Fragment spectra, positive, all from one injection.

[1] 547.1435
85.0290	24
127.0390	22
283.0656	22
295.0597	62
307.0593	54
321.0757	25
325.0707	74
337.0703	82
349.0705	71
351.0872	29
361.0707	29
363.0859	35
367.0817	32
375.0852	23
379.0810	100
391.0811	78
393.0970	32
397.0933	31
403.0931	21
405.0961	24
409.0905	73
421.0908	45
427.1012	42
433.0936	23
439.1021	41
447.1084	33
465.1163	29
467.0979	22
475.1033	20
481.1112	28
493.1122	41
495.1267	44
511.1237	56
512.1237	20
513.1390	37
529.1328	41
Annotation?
[M+H-H2O]+ of C26H28O14; a weak lead is Isoschaftoside, O=c1cc(-c2ccc(O)cc2)oc2c(C3OC(CO)C(O)C(O)C3O)c(O)c(C3OCC(O)C(O)C3O)c(O)c12 or something close to it. A better scan would help confirm this. tR 2.8 min.
Peak assignments: 85.0290 C4H5O2+ | 127.0390 C6H7O3+ | 283.0656 C9H15O10+ | 295.0597 C17H11O5+ | 307.0593 C18H11O5+ | 321.0757 C19H13O5+ | 325.0707 C18H13O6+ | 337.0703 C19H13O6+ | 349.0705 C20H13O6+ | 351.0872 C20H15O6+ | 363.0859 C21H15O6+ | 367.0817 C20H15O7+ | 379.0810 C21H15O7+ | 393.0970 C22H17O7+ | 397.0933 C21H17O8+ | 405.0961 C23H17O7+ | 421.0908 C23H17O8+ | 433.0936 C24H17O8+ | 439.1021 C23H19O9+ | 447.1084 C25H19O8+ | 467.0979 C24H19O10+ | 475.1033 C26H19O9+ | 493.1122 C26H21O10+ | 511.1237 C26H23O11+ | 529.1328 C26H25O12+

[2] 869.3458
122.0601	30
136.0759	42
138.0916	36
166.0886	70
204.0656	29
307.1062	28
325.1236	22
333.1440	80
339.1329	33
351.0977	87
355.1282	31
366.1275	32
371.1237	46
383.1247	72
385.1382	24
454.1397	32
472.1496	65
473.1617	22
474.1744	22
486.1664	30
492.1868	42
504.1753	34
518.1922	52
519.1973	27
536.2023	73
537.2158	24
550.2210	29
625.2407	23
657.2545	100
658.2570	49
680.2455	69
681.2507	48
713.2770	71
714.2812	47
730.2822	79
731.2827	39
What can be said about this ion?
By mass alone: 138.0916 C8H12NO+, 136.0759 C8H10NO+. tR 2.8 min.

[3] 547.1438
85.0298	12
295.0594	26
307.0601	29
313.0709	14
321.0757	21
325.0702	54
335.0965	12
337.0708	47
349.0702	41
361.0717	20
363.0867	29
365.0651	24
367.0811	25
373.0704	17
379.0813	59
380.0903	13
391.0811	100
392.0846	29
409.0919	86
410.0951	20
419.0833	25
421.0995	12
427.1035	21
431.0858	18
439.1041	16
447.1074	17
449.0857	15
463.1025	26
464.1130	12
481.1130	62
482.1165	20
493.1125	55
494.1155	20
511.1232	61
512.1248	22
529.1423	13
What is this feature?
Ion formula C26H27O13+; adduct and structure open. Class: Flavonoids. tR 2.9 min.
Peak assignments: 295.0594 C17H11O5+ | 307.0601 C18H11O5+ | 313.0709 C17H13O6+ | 321.0757 C19H13O5+ | 325.0702 C18H13O6+ | 335.0965 C13H19O10+ | 337.0708 C19H13O6+ | 349.0702 C20H13O6+ | 363.0867 C21H15O6+ | 365.0651 C20H13O7+ | 367.0811 C20H15O7+ | 379.0813 C21H15O7+ | 380.0903 C21H16O7+• | 409.0919 C22H17O8+ | 419.0833 C16H19O13+ | 421.0995 C16H21O13+ | 427.1035 C22H19O9+ | 439.1041 C23H19O9+ | 447.1074 C25H19O8+ | 449.0857 C24H17O9+ | 463.1025 C25H19O9+ | 464.1130 C25H20O9+• | 481.1130 C25H21O10+ | 493.1125 C26H21O10+ | 511.1232 C26H23O11+

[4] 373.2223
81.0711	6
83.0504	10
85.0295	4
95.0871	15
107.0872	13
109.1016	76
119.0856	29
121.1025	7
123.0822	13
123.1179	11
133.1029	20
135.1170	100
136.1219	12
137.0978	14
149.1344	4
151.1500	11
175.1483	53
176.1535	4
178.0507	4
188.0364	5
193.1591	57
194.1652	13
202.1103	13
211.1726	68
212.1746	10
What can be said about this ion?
Ion formula probably C19H33O7+. This spectrum alone may not be enough to confirm it. tR 2.8 min.
Peak assignments: 85.0295 C4H5O2+ | 109.1016 C8H13+ | 119.0856 C9H11+ | 123.1179 C9H15+ | 135.1170 C10H15+ | 175.1483 C13H19+ | 193.1591 C13H21O+

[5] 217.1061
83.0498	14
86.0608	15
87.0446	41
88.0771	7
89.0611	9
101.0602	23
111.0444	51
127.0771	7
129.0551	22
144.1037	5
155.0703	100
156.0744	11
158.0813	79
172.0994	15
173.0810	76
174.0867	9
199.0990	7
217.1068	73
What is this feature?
[M+H]+ of C10H16O5; a weak lead is Lactone G (AA-DEG), O=C1CCCCC(=O)OCCOCCO1 or something close to it. tR 2.8 min.
Ranked candidates for C10H16O5 [M+H]+: Lactone G (AA-DEG), O=C1CCCCC(=O)OCCOCCO1, p=0.30 | none of these, p=0.70
Peak assignments: 83.0498 C5H7O+ | 87.0446 C4H7O2+ | 101.0602 C5H9O2+ | 111.0444 C6H7O2+ | 129.0551 C6H9O3+ | 155.0703 C8H11O3+ | 173.0810 C8H13O4+ | 217.1068 C10H17O5+ (precursor)

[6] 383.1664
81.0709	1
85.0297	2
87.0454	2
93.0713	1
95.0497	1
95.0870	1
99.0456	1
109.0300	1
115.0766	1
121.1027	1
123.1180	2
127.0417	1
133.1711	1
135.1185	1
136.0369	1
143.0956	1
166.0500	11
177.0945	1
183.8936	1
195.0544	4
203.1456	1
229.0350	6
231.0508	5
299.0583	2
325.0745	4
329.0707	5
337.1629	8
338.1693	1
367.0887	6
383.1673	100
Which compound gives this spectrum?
Ion formula probably C17H28NaO8+. A better scan would help confirm this. tR 2.8 min.

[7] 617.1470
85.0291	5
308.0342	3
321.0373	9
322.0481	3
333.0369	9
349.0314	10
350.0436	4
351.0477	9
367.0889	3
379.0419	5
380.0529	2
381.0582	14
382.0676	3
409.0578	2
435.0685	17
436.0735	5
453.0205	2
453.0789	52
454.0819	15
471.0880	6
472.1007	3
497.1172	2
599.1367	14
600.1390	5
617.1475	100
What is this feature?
Likely 2''-O-rhamnosylisoorietin, CC1OC(OC2C(c3c(O)cc4oc(-c5ccc(O)c(O)c5)cc(=O)c4c3O)OC(CO)C(O)C2O)C(O)C(O)C1O or a close isomer (C27H30O15, [M+Na]+). tR 2.9 min.
Ranked candidates for C27H30O15 [M+Na]+: 2''-O-rhamnosylisoorietin, CC1OC(OC2C(c3c(O)cc4oc(-c5ccc(O)c(O)c5)cc(=O)c4c3O)OC(CO)C(O)C2O)C(O)C(O)C1O, p=0.33 | Orientin 2''-O-rhamnoside, CC1OC(OC2C(c3c(O)cc(O)c4c(=O)cc(-c5ccc(O)c(O)c5)oc34)OC(CO)C(O)C2O)C(O)C(O)C1O, p=0.04 | none of these, p=0.63
Peak assignments: 85.0291 C4H5O2+ | 321.0373 C16H10NaO6+ | 333.0369 C17H10NaO6+ | 349.0314 C17H10NaO7+ | 351.0477 C17H12NaO7+ | 367.0889 C13H19O12+ | 379.0419 C18H12NaO8+ | 381.0582 C18H14NaO8+ | 409.0578 C12H18NaO14+ | 435.0685 C21H16NaO9+ | 453.0789 C21H18NaO10+ | 599.1367 C27H28NaO14+ | 617.1475 C27H30NaO15+ (precursor)

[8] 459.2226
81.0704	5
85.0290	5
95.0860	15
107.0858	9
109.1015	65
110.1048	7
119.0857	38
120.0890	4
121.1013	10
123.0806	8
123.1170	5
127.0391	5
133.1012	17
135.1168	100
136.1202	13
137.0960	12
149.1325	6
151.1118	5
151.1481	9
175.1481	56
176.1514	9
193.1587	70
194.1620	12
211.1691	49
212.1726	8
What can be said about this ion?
[M+H]+ of C22H34O10; a weak lead is CC1=CC(=O)CC(C)(C)C1CCC(C)OC1OC(COC(=O)CC(=O)O)C(O)C(O)C1O or something close to it. Class: Fatty Acyls. tR 3.0 min.
Ranked candidates for C22H34O10 [M+H]+: CC1=CC(=O)CC(C)(C)C1CCC(C)OC1OC(COC(=O)CC(=O)O)C(O)C(O)C1O, p=0.69 | none of these, p=0.31
Peak assignments: 81.0704 C6H9+ | 85.0290 C4H5O2+ | 95.0860 C7H11+ | 107.0858 C8H11+ | 109.1015 C8H13+ | 119.0857 C9H11+ | 121.1013 C9H13+ | 123.0806 C8H11O+ | 123.1170 C9H15+ | 127.0391 C6H7O3+ | 133.1012 C10H13+ | 135.1168 C10H15+ | 137.0960 C9H13O+ | 149.1325 C11H17+ | 151.1118 C10H15O+ | 151.1481 C11H19+ | 175.1481 C13H19+ | 193.1587 C13H21O+ | 211.1691 C13H23O2+

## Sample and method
Source: Zea mays
Acquired on: Q-Exactive
Run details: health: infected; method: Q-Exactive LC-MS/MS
Project: 3D-Maize I
